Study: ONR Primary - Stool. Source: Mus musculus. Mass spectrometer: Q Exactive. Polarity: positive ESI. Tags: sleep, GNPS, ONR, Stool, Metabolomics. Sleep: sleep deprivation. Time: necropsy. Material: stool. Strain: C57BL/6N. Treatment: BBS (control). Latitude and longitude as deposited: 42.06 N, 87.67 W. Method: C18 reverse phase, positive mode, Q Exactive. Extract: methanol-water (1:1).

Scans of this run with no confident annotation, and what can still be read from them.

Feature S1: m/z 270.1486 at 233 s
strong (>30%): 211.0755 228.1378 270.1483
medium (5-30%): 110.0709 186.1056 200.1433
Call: Composition C17H20NO2+; not identified further. This scan alone may not settle the call. Estimated probability 0.96.
Peak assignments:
  200.1433: C14H18N+ loss of C3H2O2
  211.0755: C14H11O2+ loss of C3H9N
  228.1378: C15H18NO+ loss of C2H2O
  270.1483: C17H20NO2+ (precursor)

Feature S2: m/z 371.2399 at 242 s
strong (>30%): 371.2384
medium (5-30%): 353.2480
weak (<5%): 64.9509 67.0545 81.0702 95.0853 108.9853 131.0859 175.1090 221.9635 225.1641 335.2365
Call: Low-mass fragments fit 131.0859 C10H11+, 95.0853 C7H11+, 81.0702 C6H9+, 67.0545 C5H7+. No formula scored well. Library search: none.

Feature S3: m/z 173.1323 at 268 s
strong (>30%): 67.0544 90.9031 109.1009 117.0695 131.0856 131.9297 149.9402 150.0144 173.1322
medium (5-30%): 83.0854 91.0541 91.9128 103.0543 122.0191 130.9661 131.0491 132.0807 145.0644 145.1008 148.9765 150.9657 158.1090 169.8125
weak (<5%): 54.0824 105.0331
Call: Tentative composition C13H17+.

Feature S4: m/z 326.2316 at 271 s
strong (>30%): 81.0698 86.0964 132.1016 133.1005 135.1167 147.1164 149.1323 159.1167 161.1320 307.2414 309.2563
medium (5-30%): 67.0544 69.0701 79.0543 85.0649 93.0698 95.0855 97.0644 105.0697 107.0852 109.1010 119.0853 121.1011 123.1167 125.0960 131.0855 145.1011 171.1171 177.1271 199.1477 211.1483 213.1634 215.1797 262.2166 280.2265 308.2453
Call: Tentative composition C18H32NO4+. Estimated probability 0.87.
Peak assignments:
  67.0544: C5H7+
  69.0701: C5H9+
  79.0543: C6H7+
  81.0698: C6H9+
  85.0649: C5H9O+
  86.0964: C5H12N+
  93.0698: C7H9+
  95.0855: C7H11+
  97.0644: C6H9O+
  105.0697: C8H9+
  107.0852: C8H11+
  109.1010: C8H13+
  119.0853: C9H11+
  121.1011: C9H13+
  123.1167: C9H15+
  125.0960: C8H13O+
  131.0855: C10H11+
  132.1016: C6H14NO2+
  133.1005: C10H13+
  135.1167: C10H15+
  145.1011: C11H13+
  147.1164: C11H15+
  149.1323: C11H17+
  159.1167: C12H15+
  161.1320: C12H17+
  171.1171: C13H15+
  177.1271: C12H17O+
  199.1477: C15H19+
  211.1483: C16H19+
  213.1634: C16H21+
  215.1797: C16H23+
  262.2166: C17H28NO+ loss of CH2O2 + H2O
  280.2265: C17H30NO2+ loss of CH2O2

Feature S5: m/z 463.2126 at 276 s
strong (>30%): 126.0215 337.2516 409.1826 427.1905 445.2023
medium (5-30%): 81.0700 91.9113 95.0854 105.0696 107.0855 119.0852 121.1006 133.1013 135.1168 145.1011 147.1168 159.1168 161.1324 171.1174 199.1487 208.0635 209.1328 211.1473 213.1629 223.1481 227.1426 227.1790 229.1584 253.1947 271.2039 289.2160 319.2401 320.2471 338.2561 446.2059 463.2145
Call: Precursor loses H2O to 445.2023, 2 H2O to 427.1905, 3 H2O to 409.1826. Low-mass fragments fit 171.1174 C13H15+, 161.1324 C12H17+, 159.1168 C12H15+, 147.1168 C11H15+, 145.1011 C11H13+, 135.1168 C10H15+, 133.1013 C10H13+, 121.1006 C9H13+, 119.0852 C9H11+, 107.0855 C8H11+, 105.0696 C8H9+, 95.0854 C7H11+, 81.0700 C6H9+. No formula scored well. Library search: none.

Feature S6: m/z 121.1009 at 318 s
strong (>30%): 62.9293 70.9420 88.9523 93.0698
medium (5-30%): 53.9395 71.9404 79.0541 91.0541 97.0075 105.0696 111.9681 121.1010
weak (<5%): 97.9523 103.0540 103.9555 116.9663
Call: Composition C9H13+; not identified further. Much of the strong signal is not assigned to this ion.

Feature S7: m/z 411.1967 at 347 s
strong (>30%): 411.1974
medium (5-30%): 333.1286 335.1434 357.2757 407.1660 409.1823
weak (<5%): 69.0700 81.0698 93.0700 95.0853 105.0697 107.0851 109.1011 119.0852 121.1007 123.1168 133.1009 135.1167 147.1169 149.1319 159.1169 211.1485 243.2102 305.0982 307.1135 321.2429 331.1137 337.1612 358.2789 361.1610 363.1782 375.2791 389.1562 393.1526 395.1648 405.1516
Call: Low-mass fragments fit 159.1169 C12H15+, 149.1319 C11H17+, 147.1169 C11H15+, 135.1167 C10H15+, 133.1009 C10H13+, 123.1168 C9H15+, 121.1007 C9H13+, 119.0852 C9H11+, 109.1011 C8H13+, 107.0851 C8H11+, 105.0697 C8H9+, 95.0853 C7H11+, 81.0698 C6H9+. No formula scored well. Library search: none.

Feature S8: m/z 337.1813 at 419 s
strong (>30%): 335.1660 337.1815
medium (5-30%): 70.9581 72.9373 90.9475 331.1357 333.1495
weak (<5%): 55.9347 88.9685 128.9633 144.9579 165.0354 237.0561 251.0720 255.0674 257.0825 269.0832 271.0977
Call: Probably not a sample metabolite as such: iron adduct ion, FeC18H33O2+. Estimated probability 0.58.

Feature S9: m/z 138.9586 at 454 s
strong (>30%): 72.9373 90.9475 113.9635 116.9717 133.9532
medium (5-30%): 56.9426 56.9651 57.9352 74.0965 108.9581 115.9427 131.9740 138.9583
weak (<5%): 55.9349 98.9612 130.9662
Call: Likely inorganic or metal-containing ion. Estimated probability 0.80.

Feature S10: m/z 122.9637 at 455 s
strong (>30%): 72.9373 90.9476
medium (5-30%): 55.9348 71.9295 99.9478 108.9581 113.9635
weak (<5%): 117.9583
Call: Likely inorganic or metal-containing ion. Estimated probability 0.80.

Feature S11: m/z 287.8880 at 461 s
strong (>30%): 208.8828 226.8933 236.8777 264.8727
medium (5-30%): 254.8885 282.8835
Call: Likely inorganic or metal-containing ion. Estimated probability 0.80.

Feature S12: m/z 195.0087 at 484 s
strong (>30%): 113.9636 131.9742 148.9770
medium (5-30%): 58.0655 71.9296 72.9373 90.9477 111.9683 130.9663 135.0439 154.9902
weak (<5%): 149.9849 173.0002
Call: Likely inorganic or metal-containing ion. Estimated probability 0.80.

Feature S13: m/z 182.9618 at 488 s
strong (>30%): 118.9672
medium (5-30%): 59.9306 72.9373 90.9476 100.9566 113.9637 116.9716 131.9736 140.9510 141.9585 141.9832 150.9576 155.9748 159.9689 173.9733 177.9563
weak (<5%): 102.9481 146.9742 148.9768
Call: Likely inorganic or metal-containing ion. Estimated probability 0.80.

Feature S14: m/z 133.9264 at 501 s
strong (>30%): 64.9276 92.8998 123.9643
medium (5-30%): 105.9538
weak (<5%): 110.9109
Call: Likely inorganic or metal-containing ion. Estimated probability 0.80.

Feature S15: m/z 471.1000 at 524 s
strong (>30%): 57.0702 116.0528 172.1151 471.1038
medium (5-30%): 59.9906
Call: Probably not a sample metabolite as such: aluminium adduct ion, AlC17H25O12Na+. Estimated probability 0.61.

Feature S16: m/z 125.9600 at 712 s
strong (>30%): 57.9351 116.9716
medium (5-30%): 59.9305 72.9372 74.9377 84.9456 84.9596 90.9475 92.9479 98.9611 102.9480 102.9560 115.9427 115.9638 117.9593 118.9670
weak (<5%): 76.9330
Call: Likely inorganic or metal-containing ion. Estimated probability 0.80.

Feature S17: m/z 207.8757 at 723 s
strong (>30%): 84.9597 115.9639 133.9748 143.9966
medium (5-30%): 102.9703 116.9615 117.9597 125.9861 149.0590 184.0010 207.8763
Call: Likely inorganic or metal-containing ion. Estimated probability 0.80.
